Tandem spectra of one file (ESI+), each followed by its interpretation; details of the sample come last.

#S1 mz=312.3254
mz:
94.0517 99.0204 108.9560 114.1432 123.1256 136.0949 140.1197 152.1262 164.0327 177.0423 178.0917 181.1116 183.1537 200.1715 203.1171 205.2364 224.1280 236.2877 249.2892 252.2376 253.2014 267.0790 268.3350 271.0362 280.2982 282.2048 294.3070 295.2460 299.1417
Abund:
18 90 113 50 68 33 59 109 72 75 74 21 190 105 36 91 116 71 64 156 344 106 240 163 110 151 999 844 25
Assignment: Ion formula probably C20H42NO+. This scan alone may not settle the call. Some main peaks are unassigned, so the spectrum may be mixed. Elutes at 0.7 min.

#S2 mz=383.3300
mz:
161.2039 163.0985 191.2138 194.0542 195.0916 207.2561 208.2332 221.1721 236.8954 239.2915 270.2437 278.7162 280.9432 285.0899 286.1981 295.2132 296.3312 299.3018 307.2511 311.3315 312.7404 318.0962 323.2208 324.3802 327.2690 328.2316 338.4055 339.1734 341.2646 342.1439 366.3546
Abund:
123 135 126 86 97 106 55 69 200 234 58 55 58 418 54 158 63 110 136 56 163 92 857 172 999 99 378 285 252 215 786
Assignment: Ion formula probably C27H43O+. Some main peaks are unassigned, so the spectrum may be mixed. Elutes at 0.7 min.

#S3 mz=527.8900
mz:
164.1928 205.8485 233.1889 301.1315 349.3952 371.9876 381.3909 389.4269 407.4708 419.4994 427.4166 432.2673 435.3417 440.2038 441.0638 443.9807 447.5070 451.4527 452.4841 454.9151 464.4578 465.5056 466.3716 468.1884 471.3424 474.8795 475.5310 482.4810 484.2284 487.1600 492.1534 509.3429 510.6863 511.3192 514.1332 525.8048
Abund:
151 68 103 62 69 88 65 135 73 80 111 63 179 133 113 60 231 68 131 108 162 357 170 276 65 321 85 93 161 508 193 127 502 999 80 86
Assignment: Likely inorganic or metal-containing ion. This scan alone may not settle the call. Estimated probability 0.78. Elutes at 1.0 min.

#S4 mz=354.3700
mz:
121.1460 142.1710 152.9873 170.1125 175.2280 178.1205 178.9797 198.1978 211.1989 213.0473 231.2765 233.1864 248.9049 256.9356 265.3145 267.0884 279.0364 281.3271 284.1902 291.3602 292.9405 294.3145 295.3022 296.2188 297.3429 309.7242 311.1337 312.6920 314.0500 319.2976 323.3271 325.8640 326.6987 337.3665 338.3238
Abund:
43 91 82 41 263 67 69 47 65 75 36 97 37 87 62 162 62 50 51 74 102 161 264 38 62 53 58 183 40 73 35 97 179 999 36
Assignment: Likely siloxane background ion. This scan alone may not settle the call. Estimated probability 0.67. Elutes at 1.0 min.

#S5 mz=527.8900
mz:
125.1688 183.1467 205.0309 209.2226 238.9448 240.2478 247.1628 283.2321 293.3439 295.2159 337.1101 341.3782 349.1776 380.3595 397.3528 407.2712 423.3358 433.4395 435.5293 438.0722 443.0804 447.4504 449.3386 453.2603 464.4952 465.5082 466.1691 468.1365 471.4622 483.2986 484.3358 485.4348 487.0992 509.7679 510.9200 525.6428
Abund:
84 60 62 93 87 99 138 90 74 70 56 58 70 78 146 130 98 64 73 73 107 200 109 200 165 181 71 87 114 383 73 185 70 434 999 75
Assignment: Likely inorganic or metal-containing ion. This scan alone may not settle the call. Estimated probability 0.78. Elutes at 2.1 min.

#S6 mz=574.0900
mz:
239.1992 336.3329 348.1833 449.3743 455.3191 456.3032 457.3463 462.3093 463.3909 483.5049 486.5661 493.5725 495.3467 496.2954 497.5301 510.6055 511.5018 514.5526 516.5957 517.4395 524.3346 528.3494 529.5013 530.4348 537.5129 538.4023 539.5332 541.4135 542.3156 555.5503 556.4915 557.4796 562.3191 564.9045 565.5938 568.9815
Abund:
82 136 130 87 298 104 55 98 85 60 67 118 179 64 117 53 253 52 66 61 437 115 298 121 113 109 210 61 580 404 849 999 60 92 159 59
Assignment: Composition C16H26N5O14P2+; not identified further. This scan alone may not settle the call. Some main peaks are unassigned, so the spectrum may be mixed. Elutes at 2.7 min.

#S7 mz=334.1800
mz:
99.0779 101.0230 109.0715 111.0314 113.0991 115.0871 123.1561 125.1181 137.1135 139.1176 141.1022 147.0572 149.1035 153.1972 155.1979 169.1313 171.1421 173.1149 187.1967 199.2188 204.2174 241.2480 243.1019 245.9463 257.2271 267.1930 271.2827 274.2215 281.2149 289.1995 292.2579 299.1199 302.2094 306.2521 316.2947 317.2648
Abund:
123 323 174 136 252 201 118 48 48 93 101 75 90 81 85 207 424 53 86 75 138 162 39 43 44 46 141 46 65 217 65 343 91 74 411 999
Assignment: By mass alone: 115.0871 C5H11N2O+, 101.0230 C4H5O3+. No formula scored well. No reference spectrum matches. Elutes at 3.2 min.

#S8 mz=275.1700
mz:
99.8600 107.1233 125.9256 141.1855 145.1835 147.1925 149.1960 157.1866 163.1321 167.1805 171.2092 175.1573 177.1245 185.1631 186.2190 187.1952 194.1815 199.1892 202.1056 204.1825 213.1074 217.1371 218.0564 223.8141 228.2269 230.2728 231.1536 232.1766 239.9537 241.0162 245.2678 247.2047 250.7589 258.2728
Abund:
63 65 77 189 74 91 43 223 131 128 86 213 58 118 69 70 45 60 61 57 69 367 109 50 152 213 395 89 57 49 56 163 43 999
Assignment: By mass alone: 167.1805 C12H23+. No formula scored well. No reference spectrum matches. Elutes at 3.7 min.

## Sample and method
Species: Homo sapiens
Acquired on: LTQ Orbitrap Velos
Study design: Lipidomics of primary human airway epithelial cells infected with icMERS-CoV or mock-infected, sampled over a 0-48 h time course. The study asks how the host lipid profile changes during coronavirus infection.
Material: primary human airway epithelial cells
Time: 36 h
Treatment: icMERS-CoV infection
Method: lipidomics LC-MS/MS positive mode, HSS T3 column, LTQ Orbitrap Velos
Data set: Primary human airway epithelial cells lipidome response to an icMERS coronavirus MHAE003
